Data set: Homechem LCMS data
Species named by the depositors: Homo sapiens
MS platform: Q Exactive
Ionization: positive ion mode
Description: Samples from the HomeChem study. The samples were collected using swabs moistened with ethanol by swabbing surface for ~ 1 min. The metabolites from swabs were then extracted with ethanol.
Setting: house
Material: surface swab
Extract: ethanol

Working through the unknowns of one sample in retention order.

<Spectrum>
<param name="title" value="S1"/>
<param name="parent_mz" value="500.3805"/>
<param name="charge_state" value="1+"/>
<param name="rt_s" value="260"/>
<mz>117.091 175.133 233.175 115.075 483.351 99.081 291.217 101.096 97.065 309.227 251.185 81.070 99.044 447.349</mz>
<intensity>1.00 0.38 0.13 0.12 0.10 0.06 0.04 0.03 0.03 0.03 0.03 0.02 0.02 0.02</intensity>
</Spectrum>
Likely PPG (8), CC(O)COC(C)COC(C)COC(C)COC(C)COC(C)COC(C)COC(C)CO (C24H50O9, [M+NH4]+). Estimated probability 0.77.
Ranked candidates for C24H50O9 [M+NH4]+: PPG (8), CC(O)COC(C)COC(C)COC(C)COC(C)COC(C)COC(C)COC(C)CO (77%); OCCCOCCCOCCCOCCCOCCCOCCCOCCCOCCCO (5%); CC(O)COC(C)COC(C)COC(C)COCC(C)OCC(C)OCC(C)OCC(C)O (4%); other (14%)
Peak assignments: 483.351: C24H51O9+; 233.175: C12H25O4+; 175.133: C9H19O3+; 117.091: C6H13O2+; 115.075: C6H11O2+; 99.081: C6H11O+

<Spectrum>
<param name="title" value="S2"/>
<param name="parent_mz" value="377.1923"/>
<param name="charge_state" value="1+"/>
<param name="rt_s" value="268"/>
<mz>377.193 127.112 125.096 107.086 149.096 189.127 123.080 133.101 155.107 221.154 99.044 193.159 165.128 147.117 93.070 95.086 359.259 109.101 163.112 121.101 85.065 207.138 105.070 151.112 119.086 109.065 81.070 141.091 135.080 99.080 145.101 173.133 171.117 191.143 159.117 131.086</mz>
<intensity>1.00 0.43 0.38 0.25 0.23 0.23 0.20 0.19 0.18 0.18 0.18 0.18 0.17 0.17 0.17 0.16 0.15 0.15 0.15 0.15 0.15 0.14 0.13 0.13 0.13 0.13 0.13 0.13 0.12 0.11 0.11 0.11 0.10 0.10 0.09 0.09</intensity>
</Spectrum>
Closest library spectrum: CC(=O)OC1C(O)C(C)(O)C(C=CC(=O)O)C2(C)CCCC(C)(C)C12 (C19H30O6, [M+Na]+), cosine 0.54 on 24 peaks; too weak to name it. Ranked ion formulas (unconfirmed): C16H29N2O8+ 0.30; C17H33N2O3S2+ 0.16. By mass alone: 173.133 C13H17+, 171.117 C13H15+, 165.128 C11H17O+, 163.112 C11H15O+, 159.117 C12H15+, 155.107 C9H15O2+, 151.112 C10H15O+, 149.096 C10H13O+, 147.117 C11H15+, 145.101 C11H13+, 141.091 C8H13O2+, 133.101 C10H13+, 131.086 C10H11+, 127.112 C8H15O+, 123.080 C8H11O+, 119.086 C9H11+, 109.101 C8H13+, 109.065 C7H9O+, 107.086 C8H11+, 105.070 C8H9+, 99.080 C6H11O+, 99.044 C5H7O2+, 95.086 C7H11+, 93.070 C7H9+, 85.065 C5H9O+, 81.070 C6H9+.

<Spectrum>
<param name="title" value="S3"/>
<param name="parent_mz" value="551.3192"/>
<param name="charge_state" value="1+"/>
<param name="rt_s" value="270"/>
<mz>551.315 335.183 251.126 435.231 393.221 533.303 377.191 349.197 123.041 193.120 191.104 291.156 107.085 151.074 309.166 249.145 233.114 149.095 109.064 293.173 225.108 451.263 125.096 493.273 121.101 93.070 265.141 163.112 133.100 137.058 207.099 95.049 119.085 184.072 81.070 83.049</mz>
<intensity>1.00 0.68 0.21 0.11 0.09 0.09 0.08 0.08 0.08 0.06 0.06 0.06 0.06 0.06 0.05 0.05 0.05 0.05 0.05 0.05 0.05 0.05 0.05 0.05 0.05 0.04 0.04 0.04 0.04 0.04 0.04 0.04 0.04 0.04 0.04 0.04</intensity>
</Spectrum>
By mass alone: 163.112 C11H15O+, 119.085 C9H11+, 107.085 C8H11+, 95.049 C6H7O+, 93.070 C7H9+, 83.049 C5H7O+, 81.070 C6H9+.

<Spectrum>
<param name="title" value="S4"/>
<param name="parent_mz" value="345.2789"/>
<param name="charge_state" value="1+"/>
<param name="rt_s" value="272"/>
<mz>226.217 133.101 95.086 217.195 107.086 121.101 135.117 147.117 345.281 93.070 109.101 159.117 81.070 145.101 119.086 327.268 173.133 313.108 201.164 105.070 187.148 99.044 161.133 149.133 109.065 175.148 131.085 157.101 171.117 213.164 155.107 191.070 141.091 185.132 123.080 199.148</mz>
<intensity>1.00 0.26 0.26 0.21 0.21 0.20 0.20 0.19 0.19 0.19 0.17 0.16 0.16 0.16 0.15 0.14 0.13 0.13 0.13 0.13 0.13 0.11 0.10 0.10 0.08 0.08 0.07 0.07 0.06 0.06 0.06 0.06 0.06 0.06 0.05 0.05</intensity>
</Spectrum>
The ion is C23H37O2+. Estimated probability 0.94.
Peak assignments: 345.281: C23H37O2+ precursor; 327.268: C23H35O+; 217.195: C16H25+; 213.164: C16H21+; 201.164: C15H21+; 199.148: C15H19+; 187.148: C14H19+; 185.132: C14H17+; 175.148: C13H19+; 173.133: C13H17+; 171.117: C13H15+; 161.133: C12H17+; 159.117: C12H15+; 157.101: C12H13+; 155.107: C9H15O2+; 149.133: C11H17+; 147.117: C11H15+; 145.101: C11H13+; 141.091: C8H13O2+; 135.117: C10H15+; 133.101: C10H13+; 131.085: C10H11+; 123.080: C8H11O+; 119.086: C9H11+; 109.101: C8H13+; 109.065: C7H9O+; 107.086: C8H11+; 105.070: C8H9+; 99.044: C5H7O2+; 95.086: C7H11+; 93.070: C7H9+; 81.070: C6H9+

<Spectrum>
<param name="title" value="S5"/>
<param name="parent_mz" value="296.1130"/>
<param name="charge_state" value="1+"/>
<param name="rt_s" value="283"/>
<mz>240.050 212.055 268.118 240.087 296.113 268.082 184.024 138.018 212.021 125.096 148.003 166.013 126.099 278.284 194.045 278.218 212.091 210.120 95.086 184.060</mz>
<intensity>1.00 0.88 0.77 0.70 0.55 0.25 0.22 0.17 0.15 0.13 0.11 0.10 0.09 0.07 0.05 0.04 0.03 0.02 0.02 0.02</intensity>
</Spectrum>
[M+H]+ of C14H17NO6; a weak lead is triethyl pyridine-2,4,6-tricarboxylate, CCOC(=O)c1cc(C(=O)OCC)nc(C(=O)OCC)c1 or something close to it. Estimated probability 0.50.
Ranked candidates for C14H17NO6 [M+H]+: triethyl pyridine-2,4,6-tricarboxylate, CCOC(=O)c1cc(C(=O)OCC)nc(C(=O)OCC)c1 (39%); other (61%)
Peak assignments: 296.113: C14H18NO6+ precursor; 268.118: C13H18NO5+; 268.082: C12H14NO6+; 240.087: C11H14NO5+; 240.050: C10H10NO6+; 212.055: C9H10NO5+; 194.045: C9H8NO4+; 184.024: C7H6NO5+; 166.013: C7H4NO4+; 138.018: C6H4NO3+

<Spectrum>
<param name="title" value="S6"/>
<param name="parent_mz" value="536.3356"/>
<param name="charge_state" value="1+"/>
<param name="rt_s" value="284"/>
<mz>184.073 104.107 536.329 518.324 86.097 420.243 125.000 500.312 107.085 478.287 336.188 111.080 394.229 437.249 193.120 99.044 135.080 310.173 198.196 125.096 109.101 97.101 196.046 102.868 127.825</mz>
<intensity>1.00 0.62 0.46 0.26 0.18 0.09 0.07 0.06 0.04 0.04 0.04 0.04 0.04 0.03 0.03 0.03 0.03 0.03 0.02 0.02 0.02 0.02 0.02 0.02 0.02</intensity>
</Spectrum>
Tentatively the lipid LPC 18:2;O (C26H50NO8P, [M+H]+). Estimated probability 0.77.
Peak assignments: 536.329: C26H51NO8P+ precursor; 518.324: C26H49NO7P+; 500.312: C26H47NO6P+; 184.073: C5H15NO4P+; 125.000: C2H6O4P+; 111.080: C7H11O+; 107.085: C8H11+; 104.107: C5H14NO+; 86.097: C5H12N+

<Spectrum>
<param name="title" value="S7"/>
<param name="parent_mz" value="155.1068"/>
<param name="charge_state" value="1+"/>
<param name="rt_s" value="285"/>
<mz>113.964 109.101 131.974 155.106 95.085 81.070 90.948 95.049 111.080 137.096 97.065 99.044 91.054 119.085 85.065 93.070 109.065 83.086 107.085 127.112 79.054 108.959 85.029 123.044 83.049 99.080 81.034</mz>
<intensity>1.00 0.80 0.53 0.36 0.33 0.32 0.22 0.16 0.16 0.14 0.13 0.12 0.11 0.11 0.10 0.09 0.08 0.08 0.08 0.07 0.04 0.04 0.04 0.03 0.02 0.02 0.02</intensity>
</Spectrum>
C9H15O2+; most likely C9H14O2 as [M+H]+. No structure assigned. Estimated probability 0.85.
Ranked candidates for C9H14O2 [M+H]+: 4-Oxo-2-nonenal, CCCCCC(=O)C=CC=O (6%); 5-pentyl-3H-furan-2-one, CCCCCC1=CCC(=O)O1 (6%); 2-propan-2-ylcyclohexane-1,4-dione, CC(C)C1CC(=O)CCC1=O (3%); other (85%)
Peak assignments: 155.106: C9H15O2+ precursor; 137.096: C9H13O+; 127.112: C8H15O+; 119.085: C9H11+; 111.080: C7H11O+; 109.101: C8H13+; 109.065: C7H9O+; 107.085: C8H11+; 99.044: C5H7O2+; 97.065: C6H9O+; 95.085: C7H11+; 95.049: C6H7O+; 93.070: C7H9+; 91.054: C7H7+; 85.065: C5H9O+; 85.029: C4H5O2+; 83.086: C6H11+; 81.070: C6H9+; 79.054: C6H7+

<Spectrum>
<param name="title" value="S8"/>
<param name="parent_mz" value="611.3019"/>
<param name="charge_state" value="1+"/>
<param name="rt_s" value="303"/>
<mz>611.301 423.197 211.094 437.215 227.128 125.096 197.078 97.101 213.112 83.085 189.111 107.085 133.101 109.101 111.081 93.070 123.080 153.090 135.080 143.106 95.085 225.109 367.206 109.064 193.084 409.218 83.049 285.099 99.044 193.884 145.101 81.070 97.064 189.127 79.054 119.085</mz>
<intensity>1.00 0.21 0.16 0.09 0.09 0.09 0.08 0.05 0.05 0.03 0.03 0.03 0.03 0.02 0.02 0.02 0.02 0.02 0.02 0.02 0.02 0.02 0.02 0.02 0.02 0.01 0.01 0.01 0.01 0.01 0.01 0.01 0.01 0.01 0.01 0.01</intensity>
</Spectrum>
Ion formula probably C29H48NaO12+.
Peak assignments: 611.301: C29H48NaO12+ precursor; 437.215: C21H34NaO8+; 423.197: C20H32NaO8+; 409.218: C20H34NaO7+; 227.128: C12H19O4+; 213.112: C11H17O4+; 211.094: C9H16NaO4+; 197.078: C8H14NaO4+; 193.084: C9H14NaO3+; 189.127: C13H17O+; 153.090: C9H13O2+; 145.101: C11H13+; 143.106: C8H15O2+; 133.101: C10H13+; 123.080: C8H11O+; 119.085: C9H11+; 111.081: C7H11O+; 109.101: C8H13+; 109.064: C7H9O+; 107.085: C8H11+; 99.044: C5H7O2+; 97.101: C7H13+; 97.064: C6H9O+; 95.085: C7H11+; 93.070: C7H9+; 83.085: C6H11+; 83.049: C5H7O+; 81.070: C6H9+; 79.054: C6H7+

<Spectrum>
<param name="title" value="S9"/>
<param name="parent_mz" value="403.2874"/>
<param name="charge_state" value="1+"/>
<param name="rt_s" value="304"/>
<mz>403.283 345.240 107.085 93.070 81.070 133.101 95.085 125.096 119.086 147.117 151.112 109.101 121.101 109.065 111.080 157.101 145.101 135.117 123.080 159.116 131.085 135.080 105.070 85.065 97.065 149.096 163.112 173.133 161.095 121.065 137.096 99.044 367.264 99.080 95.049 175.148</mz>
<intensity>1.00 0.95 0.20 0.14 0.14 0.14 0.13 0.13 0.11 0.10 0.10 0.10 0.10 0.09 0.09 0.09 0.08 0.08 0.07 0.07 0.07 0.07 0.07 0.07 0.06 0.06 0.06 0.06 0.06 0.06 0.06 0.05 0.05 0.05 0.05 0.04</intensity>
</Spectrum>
By mass alone: 173.133 C13H17+, 163.112 C11H15O+, 159.116 C12H15+, 157.101 C12H13+, 151.112 C10H15O+, 149.096 C10H13O+, 147.117 C11H15+, 145.101 C11H13+, 137.096 C9H13O+, 135.117 C10H15+, 133.101 C10H13+, 131.085 C10H11+, 123.080 C8H11O+, 121.065 C8H9O+, 119.086 C9H11+, 111.080 C7H11O+, 109.101 C8H13+, 109.065 C7H9O+, 107.085 C8H11+, 105.070 C8H9+, 99.080 C6H11O+, 99.044 C5H7O2+, 97.065 C6H9O+, 95.085 C7H11+, 93.070 C7H9+, 85.065 C5H9O+, 81.070 C6H9+.

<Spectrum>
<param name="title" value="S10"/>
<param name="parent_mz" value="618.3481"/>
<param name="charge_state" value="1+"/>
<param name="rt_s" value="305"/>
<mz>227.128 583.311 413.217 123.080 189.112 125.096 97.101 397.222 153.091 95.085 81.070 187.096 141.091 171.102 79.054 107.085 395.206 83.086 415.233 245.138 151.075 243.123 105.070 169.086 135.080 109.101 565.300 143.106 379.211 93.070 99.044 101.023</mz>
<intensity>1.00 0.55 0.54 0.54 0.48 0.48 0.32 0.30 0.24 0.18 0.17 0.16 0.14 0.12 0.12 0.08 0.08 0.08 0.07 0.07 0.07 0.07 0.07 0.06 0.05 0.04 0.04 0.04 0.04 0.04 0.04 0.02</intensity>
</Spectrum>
Ion formula probably C30H52NO12+. Another ion of the same compound would help confirm this. Estimated probability 0.64.
Peak assignments: 583.311: C30H47O11+; 565.300: C30H45O10+; 415.233: C21H35O8+; 413.217: C21H33O8+; 397.222: C21H33O7+; 395.206: C21H31O7+; 245.138: C12H21O5+; 243.123: C12H19O5+; 227.128: C12H19O4+; 189.112: C9H17O4+; 187.096: C9H15O4+; 171.102: C9H15O3+; 169.086: C9H13O3+; 153.091: C9H13O2+; 151.075: C9H11O2+; 143.106: C8H15O2+; 141.091: C8H13O2+; 123.080: C8H11O+; 109.101: C8H13+; 107.085: C8H11+; 105.070: C8H9+; 97.101: C7H13+; 95.085: C7H11+; 83.086: C6H11+; 81.070: C6H9+; 79.054: C6H7+

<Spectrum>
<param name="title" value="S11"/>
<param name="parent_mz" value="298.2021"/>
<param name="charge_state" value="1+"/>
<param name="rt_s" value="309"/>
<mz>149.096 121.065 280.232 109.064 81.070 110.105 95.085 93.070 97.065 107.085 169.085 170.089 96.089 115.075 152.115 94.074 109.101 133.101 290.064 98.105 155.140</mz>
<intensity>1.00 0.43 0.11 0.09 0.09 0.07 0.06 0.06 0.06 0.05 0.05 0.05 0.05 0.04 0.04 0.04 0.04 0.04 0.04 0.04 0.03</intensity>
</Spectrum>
Ion formula probably C16H28NO4+. Estimated probability 0.76.
Peak assignments: 169.085: C9H13O3+; 149.096: C10H13O+; 121.065: C8H9O+; 115.075: C6H11O2+; 109.064: C7H9O+; 107.085: C8H11+; 97.065: C6H9O+; 95.085: C7H11+; 93.070: C7H9+; 81.070: C6H9+

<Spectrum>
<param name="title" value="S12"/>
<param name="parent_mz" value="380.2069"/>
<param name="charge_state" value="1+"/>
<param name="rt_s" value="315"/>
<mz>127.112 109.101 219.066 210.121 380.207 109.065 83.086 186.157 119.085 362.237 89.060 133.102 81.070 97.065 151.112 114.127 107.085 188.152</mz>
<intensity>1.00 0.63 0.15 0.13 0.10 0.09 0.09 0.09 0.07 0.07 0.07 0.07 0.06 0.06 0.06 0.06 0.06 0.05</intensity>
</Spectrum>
C20H30NO6+; most likely C20H26O6 as [M+NH4]+. No structure assigned. Estimated probability 0.84.
Peak assignments: 380.207: C20H30NO6+ precursor; 219.066: C12H11O4+; 151.112: C10H15O+; 133.102: C10H13+; 127.112: C8H15O+; 119.085: C9H11+; 109.101: C8H13+; 109.065: C7H9O+; 107.085: C8H11+; 97.065: C6H9O+; 89.060: C4H9O2+; 83.086: C6H11+; 81.070: C6H9+

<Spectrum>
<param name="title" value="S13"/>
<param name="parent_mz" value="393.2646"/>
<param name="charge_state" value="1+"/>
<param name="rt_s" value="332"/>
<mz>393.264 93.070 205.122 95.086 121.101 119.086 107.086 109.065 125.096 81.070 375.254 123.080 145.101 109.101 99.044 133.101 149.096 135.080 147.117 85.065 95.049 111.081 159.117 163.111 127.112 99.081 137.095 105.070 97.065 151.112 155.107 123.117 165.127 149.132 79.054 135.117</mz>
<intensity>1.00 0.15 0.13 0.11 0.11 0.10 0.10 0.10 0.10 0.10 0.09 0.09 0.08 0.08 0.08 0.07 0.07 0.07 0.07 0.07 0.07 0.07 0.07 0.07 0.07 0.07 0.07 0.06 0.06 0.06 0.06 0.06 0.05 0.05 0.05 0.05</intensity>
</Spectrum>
The ion is C23H37O5+. A better scan would help confirm this. Estimated probability 0.96.
Peak assignments: 393.264: C23H37O5+ precursor; 375.254: C23H35O4+; 205.122: C13H17O2+; 165.127: C11H17O+; 163.111: C11H15O+; 159.117: C12H15+; 155.107: C9H15O2+; 151.112: C10H15O+; 149.132: C11H17+; 149.096: C10H13O+; 147.117: C11H15+; 145.101: C11H13+; 137.095: C9H13O+; 135.117: C10H15+; 133.101: C10H13+; 127.112: C8H15O+; 123.117: C9H15+; 123.080: C8H11O+; 119.086: C9H11+; 111.081: C7H11O+; 109.101: C8H13+; 109.065: C7H9O+; 107.086: C8H11+; 105.070: C8H9+; 99.081: C6H11O+; 99.044: C5H7O2+; 97.065: C6H9O+; 95.086: C7H11+; 95.049: C6H7O+; 93.070: C7H9+; 85.065: C5H9O+; 81.070: C6H9+; 79.054: C6H7+

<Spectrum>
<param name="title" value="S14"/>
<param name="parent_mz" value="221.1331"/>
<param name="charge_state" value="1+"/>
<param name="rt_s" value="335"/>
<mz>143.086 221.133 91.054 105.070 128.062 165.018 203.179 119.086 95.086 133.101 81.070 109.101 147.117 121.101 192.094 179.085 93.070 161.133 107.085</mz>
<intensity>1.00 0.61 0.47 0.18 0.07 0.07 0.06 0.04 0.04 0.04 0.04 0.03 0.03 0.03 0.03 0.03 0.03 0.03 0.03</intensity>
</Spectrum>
Ion formula probably C17H17+. Estimated probability 0.88.
Peak assignments: 221.133: C17H17+ precursor; 143.086: C11H11+; 105.070: C8H9+; 91.054: C7H7+

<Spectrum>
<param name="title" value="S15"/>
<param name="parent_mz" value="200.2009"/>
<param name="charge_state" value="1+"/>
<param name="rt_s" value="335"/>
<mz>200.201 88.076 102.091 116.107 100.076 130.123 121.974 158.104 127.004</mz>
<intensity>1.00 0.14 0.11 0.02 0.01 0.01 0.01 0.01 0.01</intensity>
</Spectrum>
Likely Dodecanamide, CCCCCCCCCCCC(N)=O or a close isomer (C12H25NO, [M+H]+). Likely class: Fatty Acyls. Estimated probability 0.82.
Ranked candidates for C12H25NO [M+H]+: Dodecanamide, CCCCCCCCCCCC(N)=O (82%); other (18%)
Peak assignments: 200.201: C12H26NO+ precursor; 130.123: C7H16NO+; 116.107: C6H14NO+; 102.091: C5H12NO+; 100.076: C5H10NO+; 88.076: C4H10NO+

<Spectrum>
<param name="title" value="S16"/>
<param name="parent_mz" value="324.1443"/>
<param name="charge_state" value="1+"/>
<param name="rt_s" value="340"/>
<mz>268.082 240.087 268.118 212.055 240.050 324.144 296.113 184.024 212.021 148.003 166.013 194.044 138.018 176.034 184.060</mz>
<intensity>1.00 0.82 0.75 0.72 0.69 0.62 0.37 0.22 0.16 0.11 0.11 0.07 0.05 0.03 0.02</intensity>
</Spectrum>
C16H22NO6+; most likely C16H21NO6 as [M+H]+. No structure assigned. Estimated probability 0.74.
Peak assignments: 324.144: C16H22NO6+ precursor; 296.113: C14H18NO6+; 268.118: C13H18NO5+; 268.082: C12H14NO6+; 240.087: C11H14NO5+; 240.050: C10H10NO6+; 212.055: C9H10NO5+; 194.044: C9H8NO4+; 184.024: C7H6NO5+; 166.013: C7H4NO4+; 138.018: C6H4NO3+
